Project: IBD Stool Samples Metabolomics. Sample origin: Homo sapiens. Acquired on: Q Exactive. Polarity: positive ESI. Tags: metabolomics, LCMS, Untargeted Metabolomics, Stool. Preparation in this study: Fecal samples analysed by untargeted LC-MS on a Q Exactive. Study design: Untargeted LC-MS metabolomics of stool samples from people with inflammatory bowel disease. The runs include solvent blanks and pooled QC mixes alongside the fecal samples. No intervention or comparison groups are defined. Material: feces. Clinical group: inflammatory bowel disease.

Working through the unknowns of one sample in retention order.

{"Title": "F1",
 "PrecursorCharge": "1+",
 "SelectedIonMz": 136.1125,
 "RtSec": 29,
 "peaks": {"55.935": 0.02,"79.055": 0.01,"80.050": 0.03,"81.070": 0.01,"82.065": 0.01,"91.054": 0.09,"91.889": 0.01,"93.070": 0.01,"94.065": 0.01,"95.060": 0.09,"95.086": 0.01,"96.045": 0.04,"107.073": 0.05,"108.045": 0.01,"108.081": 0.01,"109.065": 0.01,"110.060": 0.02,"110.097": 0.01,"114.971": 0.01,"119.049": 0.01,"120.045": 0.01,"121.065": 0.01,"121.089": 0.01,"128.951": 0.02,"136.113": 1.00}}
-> The ion is C9H14N+.

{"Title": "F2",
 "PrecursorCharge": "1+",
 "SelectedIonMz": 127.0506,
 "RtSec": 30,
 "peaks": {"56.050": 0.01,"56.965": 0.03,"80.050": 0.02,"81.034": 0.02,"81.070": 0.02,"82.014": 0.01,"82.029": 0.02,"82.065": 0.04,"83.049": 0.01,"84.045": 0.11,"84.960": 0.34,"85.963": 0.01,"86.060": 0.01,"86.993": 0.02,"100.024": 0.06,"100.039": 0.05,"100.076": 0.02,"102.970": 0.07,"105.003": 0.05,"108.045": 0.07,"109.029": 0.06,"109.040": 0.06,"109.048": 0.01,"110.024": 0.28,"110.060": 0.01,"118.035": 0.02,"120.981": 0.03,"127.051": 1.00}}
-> Likely Thymine, Cc1cnc(O)nc1O (C5H6N2O2, [M+H]+).

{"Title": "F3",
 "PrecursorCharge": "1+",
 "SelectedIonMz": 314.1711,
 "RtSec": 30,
 "peaks": {"56.050": 0.03,"70.066": [0.13, "C4H8N+"],"72.081": [0.04, "C4H10N+"],"84.045": 0.03,"84.081": [0.22, "C5H10N+"],"86.097": [0.06, "C5H12N+"],"110.071": 0.02,"114.055": [0.04, "C5H8NO2+"],"116.071": [0.17, "C5H10NO2+"],"129.103": 0.03,"130.087": [0.05, "C6H12NO2+"],"136.062": 0.03,"136.076": 0.02,"140.071": [0.05, "C7H10NO2+"],"142.087": [0.04, "C7H12NO2+"],"173.092": 0.03,"173.129": 0.03,"183.113": 0.03,"186.092": [0.11, "C12H12NO+"],"197.093": [0.08, "C9H13N2O3+"],"201.124": 0.02,"211.108": [0.68, "C10H15N2O3+"],"212.112": 0.08,"269.113": [1.00, "C12H17N2O5+ (loss of C2H7N)"],"270.117": 0.10,"270.149": 0.03,"288.686": 0.02,"314.170": [0.02, "precursor"]}}
-> Tentative composition C14H24N3O5+. Estimated probability 0.66.

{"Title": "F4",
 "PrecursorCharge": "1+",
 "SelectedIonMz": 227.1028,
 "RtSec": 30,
 "peaks": {"70.065": [1.00, "C4H8N+"],"71.069": 0.04,"72.081": 0.02,"84.045": [0.22, "C4H6NO+"],"84.081": 0.04,"86.097": 0.03,"98.060": 0.03,"100.112": 0.09,"110.071": 0.01,"113.964": 0.01,"116.071": [0.04, "C5H10NO2+"],"136.076": 0.03,"140.071": 0.01,"141.103": 0.01,"164.070": 0.02,"165.055": 0.01,"168.065": 0.01,"181.098": [0.47, "C9H13N2O2+ (loss of CH2O2)"],"181.134": 0.01,"182.082": 0.03,"182.101": 0.05,"208.097": 0.01,"209.092": [0.50, "C10H13N2O3+ (loss of H2O)"],"209.165": 0.02,"210.076": 0.01,"210.096": 0.06,"210.168": 0.01,"227.102": [0.19, "precursor"]}}
-> Likely Cyclo(Pro-Glu), O=C(O)CCC1NC(=O)C2CCCN2C1=O or a close isomer (C10H14N2O4, [M+H]+). Estimated probability 0.73.
Chance of each structure for C10H14N2O4 [M+H]+: Cyclo(Pro-Glu), O=C(O)CCC1NC(=O)C2CCCN2C1=O 0.73 | not listed 0.27

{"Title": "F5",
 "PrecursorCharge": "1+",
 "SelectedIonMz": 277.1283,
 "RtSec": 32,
 "peaks": {"69.034": [0.04, "C4H5O+"],"70.066": [0.09, "C4H8N+"],"72.081": [0.04, "C4H10N+"],"81.034": [0.05, "C5H5O+"],"84.045": [0.03, "C4H6NO+"],"84.081": [0.11, "C5H10N+"],"86.097": [0.13, "C5H12N+"],"93.070": [0.03, "C7H9+"],"110.071": [0.03, "C5H8N3+"],"115.039": [0.03, "C5H7O3+"],"116.071": [0.03, "C5H10NO2+"],"120.081": [0.07, "C8H10N+"],"126.092": [0.03, "C7H12NO+"],"129.103": [0.04, "C6H13N2O+"],"130.087": [0.04, "C6H12NO2+"],"132.066": [0.06, "C5H10NO3+"],"148.112": [0.05, "C10H14N+"],"149.024": [0.04, "C8H5O3+"],"156.077": [0.02, "C6H10N3O2+"],"173.129": [0.03, "C8H17N2O2+"],"183.081": 0.02,"201.091": 0.08,"210.051": 0.02,"232.097": 0.03,"253.881": 0.03,"260.078": 0.03,"260.129": 0.11,"277.128": [1.00, "precursor"]}}
-> Tentative composition C11H18N4NaO3+. Another ion of the same compound would help confirm this. Estimated probability 0.68.

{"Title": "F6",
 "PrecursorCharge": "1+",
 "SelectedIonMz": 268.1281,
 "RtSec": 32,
 "peaks": {"56.050": [0.06, "C3H6N+"],"70.066": [0.13, "C4H8N+"],"73.029": [0.05, "C3H5O2+"],"81.034": [0.11, "C5H5O+"],"83.049": [0.07, "C5H7O+"],"84.081": [0.18, "C5H10N+"],"86.097": [0.13, "C5H12N+"],"87.044": [0.07, "C4H7O2+"],"99.044": [0.06, "C5H7O2+"],"109.102": [0.09, "C8H13+"],"110.072": [0.14, "C5H8N3+"],"117.055": [0.08, "C5H9O3+"],"120.081": [0.17, "C8H10N+"],"126.055": [0.08, "C6H8NO2+"],"129.103": [0.07, "C6H13N2O+"],"142.087": [0.11, "C7H12NO2+"],"152.057": 0.07,"153.041": 0.31,"155.043": [1.00, "C4H8N2NaO3+"],"156.077": [0.08, "C6H10N3O2+"],"183.113": [0.05, "C9H15N2O2+ (loss of CH4NNaO2)"],"197.093": [0.08, "C9H13N2O3+ (loss of CH6NNaO)"],"211.108": [0.80, "C10H15N2O3+ (loss of H4NNaO)"],"222.113": 0.06,"223.108": 0.10,"250.108": 0.13,"251.102": 0.12,"268.129": [0.77, "precursor"]}}
-> Likely formula C10H19N3O4 ([M+Na]+, ion C10H19N3NaO4+). Estimated probability 0.86.

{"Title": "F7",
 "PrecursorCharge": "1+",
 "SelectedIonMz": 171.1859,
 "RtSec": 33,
 "peaks": {"69.070": [0.04, "C5H9+"],"72.045": 0.08,"72.081": [0.11, "C4H10N+ (loss of C6H13N)"],"75.056": 0.05,"86.097": [0.30, "C5H12N+ (loss of C5H11N)"],"89.071": 0.10,"97.065": 0.06,"98.060": 0.05,"100.112": [1.00, "C6H14N+ (loss of C4H9N)"],"101.116": 0.07,"107.950": 0.10,"111.044": 0.04,"113.107": [0.08, "C6H13N2+ (loss of C4H10)"],"116.071": 0.06,"125.060": 0.13,"125.961": 0.09,"128.144": [0.05, "C8H18N+ (loss of C2H5N)"],"128.951": 0.07,"130.967": 0.27,"131.930": 0.07,"142.147": 0.32,"143.118": 0.08,"148.977": 0.40,"149.941": 0.13,"149.962": 0.07,"150.015": 0.06,"153.055": 0.15,"171.186": [0.11, "precursor"]}}
-> Likely formula C10H22N2 ([M+H]+, ion C10H23N2+). Estimated probability 0.84.
Chance of each structure for C10H22N2 [M+H]+: N,N,N',N'-tetraethylethene-1,2-diamine, CCN(C=CN(CC)CC)CC 0.16 | not listed 0.84

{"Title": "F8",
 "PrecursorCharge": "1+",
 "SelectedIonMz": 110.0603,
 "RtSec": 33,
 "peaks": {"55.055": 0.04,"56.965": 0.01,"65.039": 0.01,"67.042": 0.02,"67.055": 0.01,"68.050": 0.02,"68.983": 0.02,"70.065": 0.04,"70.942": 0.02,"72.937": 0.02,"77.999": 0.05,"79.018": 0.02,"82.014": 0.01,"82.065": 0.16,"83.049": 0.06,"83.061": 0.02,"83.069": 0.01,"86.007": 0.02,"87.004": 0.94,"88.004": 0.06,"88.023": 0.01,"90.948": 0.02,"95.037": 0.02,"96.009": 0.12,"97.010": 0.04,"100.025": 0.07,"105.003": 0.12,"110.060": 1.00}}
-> Tentative composition C6H8NO+. A better scan would help confirm this. Some main peaks are unassigned, so the spectrum may be mixed.
